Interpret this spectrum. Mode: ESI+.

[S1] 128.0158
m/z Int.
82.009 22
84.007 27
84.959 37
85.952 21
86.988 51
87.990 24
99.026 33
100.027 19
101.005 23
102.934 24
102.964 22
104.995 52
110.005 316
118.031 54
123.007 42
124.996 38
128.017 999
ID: [M+H]+ of C5H5NOS; best candidate, uncertain: Pyrithione, On1ccccc1=S. Estimated probability 0.50. RT 13 s.
Annotated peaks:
86.988 = C3H3OS+ (loss of C2H3N)
101.005 = C4H5OS+ (loss of HCN)
110.005 = C5H4NS+ (loss of H2O)
128.017 = C5H6NOS+ precursor
Candidates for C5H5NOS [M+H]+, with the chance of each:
Pyrithione, On1ccccc1=S, p=50%
5-sulfanyl-1H-pyridin-2-one, O=c1ccc(S)c[nH]1, p=7%
3-hydroxy-1H-pyridine-2-thione, Oc1ccc[nH]c1=S, p=5%
4-sulfanyl-1H-pyridin-2-one, O=c1cc(S)cc[nH]1, p=4%
something else, p=34%

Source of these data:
Sample origin: Homo sapiens
Mass spectrometer: maXis
This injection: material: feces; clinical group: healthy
Dataset: DrugMetabolism
Tags: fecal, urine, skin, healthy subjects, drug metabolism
